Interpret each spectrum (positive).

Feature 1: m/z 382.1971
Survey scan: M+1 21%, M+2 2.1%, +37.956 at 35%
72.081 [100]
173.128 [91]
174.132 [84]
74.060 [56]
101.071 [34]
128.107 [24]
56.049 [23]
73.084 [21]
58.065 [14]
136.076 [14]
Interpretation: [M+H]+ of C18H27N3O6; a weak lead is Thr-Val-Tyr, CC(C)C(NC(=O)C(N)C(C)O)C(=O)NC(Cc1ccc(O)cc1)C(=O)O or something close to it. Confidence 0.52. Observed at 7.5 min. Energy setting: 50.
Chance of each structure for C18H27N3O6 [M+H]+: 0.52 Thr-Val-Tyr, CC(C)C(NC(=O)C(N)C(C)O)C(=O)NC(Cc1ccc(O)cc1)C(=O)O; 0.04 Val-Thr-Tyr, CC(C)C(N)C(=O)NC(C(=O)NC(Cc1ccc(O)cc1)C(=O)O)C(C)O; 0.44 not listed
Peak assignments: m/z 173.128 C8H17N2O2+; m/z 136.076 C8H10NO+; m/z 128.107 C7H14NO+; m/z 101.071 C4H9N2O+; m/z 74.060 C3H8NO+; m/z 72.081 C4H10N+; m/z 58.065 C3H8N+; m/z 56.049 C3H6N+

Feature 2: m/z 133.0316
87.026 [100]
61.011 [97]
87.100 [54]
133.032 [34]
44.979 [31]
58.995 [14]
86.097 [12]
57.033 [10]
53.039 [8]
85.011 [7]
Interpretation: Mass differences fit CH2O2 to 87.026. By mass alone: 57.033 C3H5O+, 53.039 C4H5+. The spectrum may be mixed. Observed at 7.5 min. Energy setting: 50.

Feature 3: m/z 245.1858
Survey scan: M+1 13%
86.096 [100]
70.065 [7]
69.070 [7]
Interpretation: [M+H]+ of C12H24N2O3; a weak lead is H-Leu-Ile-OH, CCC(C)C(NC(=O)C(N)CC(C)C)C(=O)O or something close to it. Class: Carboxylic acids and derivatives. Confidence 0.58. Observed at 7.5 min. Energy setting: 50.
Peak assignments: m/z 86.096 C5H12N+; m/z 70.065 C4H8N+; m/z 69.070 C5H9+

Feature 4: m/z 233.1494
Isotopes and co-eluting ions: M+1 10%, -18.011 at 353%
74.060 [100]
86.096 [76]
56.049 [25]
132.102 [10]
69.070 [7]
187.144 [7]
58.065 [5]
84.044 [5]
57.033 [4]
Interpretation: Likely formula C10H20N2O4 ([M+H]+, ion C10H21N2O4+). Confidence 0.98. Observed at 7.5 min. Energy setting: 50.
Chance of each structure for C10H20N2O4 [M+H]+: 0.30 Threonylleucine, CC(C)CC(NC(=O)C(N)C(C)O)C(=O)O; 0.10 Thr-Ile, CCC(C)C(NC(=O)C(N)C(C)O)C(=O)O; 0.60 not listed
Peak assignments: m/z 187.144 C9H19N2O2+ loss of CH2O2; m/z 132.102 C6H14NO2+; m/z 86.096 C5H12N+; m/z 84.044 C4H6NO+; m/z 74.060 C3H8NO+; m/z 69.070 C5H9+; m/z 58.065 C3H8N+; m/z 56.049 C3H6N+

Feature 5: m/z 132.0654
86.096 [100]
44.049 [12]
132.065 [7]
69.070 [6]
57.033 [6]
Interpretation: Composition C5H10NO3+; not identified further. Some main peaks are unassigned, so the spectrum may be mixed. The spectrum may be mixed. Observed at 7.5 min. Energy setting: 50.

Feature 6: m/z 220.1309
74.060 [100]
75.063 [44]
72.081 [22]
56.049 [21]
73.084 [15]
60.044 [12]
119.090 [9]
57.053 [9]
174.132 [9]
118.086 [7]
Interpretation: By mass alone: 118.086 C5H12NO2+, 74.060 C3H8NO+, 72.081 C4H10N+, 60.044 C2H6NO+, 56.049 C3H6N+. The spectrum may be mixed. Observed at 7.5 min. Energy setting: 50.

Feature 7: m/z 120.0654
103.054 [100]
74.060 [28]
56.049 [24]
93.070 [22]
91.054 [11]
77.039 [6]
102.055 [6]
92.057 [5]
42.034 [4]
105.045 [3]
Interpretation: Composition C4H10NO3+; not identified further. The spectrum may be mixed. Observed at 7.5 min. Energy setting: 50.

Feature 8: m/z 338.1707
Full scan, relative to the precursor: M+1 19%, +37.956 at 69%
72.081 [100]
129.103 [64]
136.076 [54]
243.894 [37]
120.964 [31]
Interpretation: [M+H]+ of C16H23N3O5; a weak lead is Gly-Val-Tyr, CC(C)C(NC(=O)CN)C(=O)NC(Cc1ccc(O)cc1)C(=O)O or something close to it. Confidence 0.51. Observed at 7.5 min. Energy setting: 50.
Chance of each structure for C16H23N3O5 [M+H]+: 0.28 Gly-Val-Tyr, CC(C)C(NC(=O)CN)C(=O)NC(Cc1ccc(O)cc1)C(=O)O; 0.10 Tyr-Gly-Val, CC(C)C(NC(=O)CNC(=O)C(N)Cc1ccc(O)cc1)C(=O)O; 0.62 not listed
Peak assignments: m/z 136.076 C8H10NO+; m/z 129.103 C6H13N2O+; m/z 72.081 C4H10N+

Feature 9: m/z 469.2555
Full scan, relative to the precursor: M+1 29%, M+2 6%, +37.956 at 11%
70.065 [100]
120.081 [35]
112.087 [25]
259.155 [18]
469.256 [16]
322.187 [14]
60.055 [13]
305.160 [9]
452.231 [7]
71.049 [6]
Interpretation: [M+H]+ of C24H32N6O4; probably Arg-Phe-Phe, NC(N)=NCCCC(N)C(=O)NC(Cc1ccccc1)C(=O)NC(Cc1ccccc1)C(=O)O or a near isomer. Class: Polypeptides. Confidence 0.71. Observed at 7.5 min. Energy setting: 50.
Chance of each structure for C24H32N6O4 [M+H]+: 0.71 Arg-Phe-Phe, NC(N)=NCCCC(N)C(=O)NC(Cc1ccccc1)C(=O)NC(Cc1ccccc1)C(=O)O; 0.29 not listed
Peak assignments: m/z 469.256 precursor; m/z 322.187 C15H24N5O3+; m/z 305.160 C15H21N4O3+; m/z 259.155 C14H19N4O+; m/z 120.081 C8H10N+; m/z 112.087 C5H10N3+; m/z 71.049 C4H7O+; m/z 70.065 C4H8N+

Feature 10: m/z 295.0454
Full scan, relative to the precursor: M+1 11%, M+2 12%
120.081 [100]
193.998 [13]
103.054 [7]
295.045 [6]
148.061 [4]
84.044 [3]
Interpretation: By mass alone: 103.054 C8H7+. Observed at 7.5 min. Energy setting: 50.

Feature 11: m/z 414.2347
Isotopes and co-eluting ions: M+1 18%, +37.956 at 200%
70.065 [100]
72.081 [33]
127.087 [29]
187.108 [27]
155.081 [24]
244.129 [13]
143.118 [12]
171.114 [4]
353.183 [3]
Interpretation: [M+H]+ of C18H31N5O6; a weak lead is CC(N)C(=O)NC(C(=O)NCC(=O)N1CCCC1C(=O)NC(C)C(=O)O)C(C)C or something close to it. Confidence 0.51. Observed at 7.5 min. Energy setting: 50.
Chance of each structure for C18H31N5O6 [M+H]+: 0.39 CC(N)C(=O)NC(C(=O)NCC(=O)N1CCCC1C(=O)NC(C)C(=O)O)C(C)C; 0.03 CC(NC(=O)C1CCCN1C(=O)CNC(=O)C(C)NC(=O)C(N)C(C)C)C(=O)O (in silico); 0.58 not listed
Peak assignments: m/z 244.129 C10H18N3O4+; m/z 187.108 C8H15N2O3+; m/z 155.081 C7H11N2O2+; m/z 143.118 C7H15N2O+; m/z 127.087 C6H11N2O+; m/z 72.081 C4H10N+; m/z 70.065 C4H8N+

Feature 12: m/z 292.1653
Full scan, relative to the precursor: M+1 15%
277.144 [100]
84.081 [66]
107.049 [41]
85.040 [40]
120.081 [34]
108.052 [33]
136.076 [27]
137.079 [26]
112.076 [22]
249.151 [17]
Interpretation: Likely formula C15H21N3O3 ([M+H]+, ion C15H22N3O3+). A better scan would help confirm this. Confidence 0.90. Observed at 7.5 min. Energy setting: 50.
Peak assignments: m/z 136.076 C8H10NO+; m/z 120.081 C8H10N+; m/z 112.076 C6H10NO+; m/z 107.049 C7H7O+; m/z 85.040 C3H5N2O+; m/z 84.081 C5H10N+

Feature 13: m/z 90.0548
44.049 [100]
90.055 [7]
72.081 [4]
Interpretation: Likely formula C3H7NO2 ([M+H]+, ion C3H8NO2+). Confidence 0.83. Observed at 7.5 min. Energy setting: 50.
Chance of each structure for C3H7NO2 [M+H]+: 0.34 Alanine, CC(N)C(=O)O; 0.04 Sarcosine, CNCC(=O)O; 0.62 not listed
Peak assignments: m/z 90.055 precursor; m/z 44.049 C2H6N+ loss of CH2O2

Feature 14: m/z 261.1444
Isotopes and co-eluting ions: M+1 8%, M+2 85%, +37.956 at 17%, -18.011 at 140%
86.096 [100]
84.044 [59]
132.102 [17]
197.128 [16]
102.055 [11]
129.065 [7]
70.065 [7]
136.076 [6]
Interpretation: [M+H]+ of C11H20N2O5; a weak lead is Glu-Leu, CC(C)CC(NC(=O)C(N)CCC(=O)O)C(=O)O or something close to it. Class: Carboxylic acids and derivatives. Confidence 0.52. Observed at 7.5 min. Energy setting: 50.
Chance of each structure for C11H20N2O5 [M+H]+: 0.44 Glu-Leu, CC(C)CC(NC(=O)C(N)CCC(=O)O)C(=O)O; 0.04 glutamylisoleucine, CCC(C)C(NC(=O)C(N)CCC(=O)O)C(=O)O; 0.52 not listed
Peak assignments: m/z 197.128 C10H17N2O2+ loss of CH2O2 + H2O; m/z 136.076 C8H10NO+; m/z 132.102 C6H14NO2+; m/z 129.065 C5H9N2O2+; m/z 102.055 C4H8NO2+; m/z 86.096 C5H12N+; m/z 84.044 C4H6NO+; m/z 70.065 C4H8N+

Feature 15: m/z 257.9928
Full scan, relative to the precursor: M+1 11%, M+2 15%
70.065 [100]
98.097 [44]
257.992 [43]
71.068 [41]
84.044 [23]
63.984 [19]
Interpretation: No confident match or formula. Observed at 7.5 min. Energy setting: 50.

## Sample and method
Source: Escherichia coli
Acquired on: Thermo Orbitrap Exploris 240
Sample: strain: clinical isolate; material: culture supernatant; time: 2 h; dose: 4x MIC
Study: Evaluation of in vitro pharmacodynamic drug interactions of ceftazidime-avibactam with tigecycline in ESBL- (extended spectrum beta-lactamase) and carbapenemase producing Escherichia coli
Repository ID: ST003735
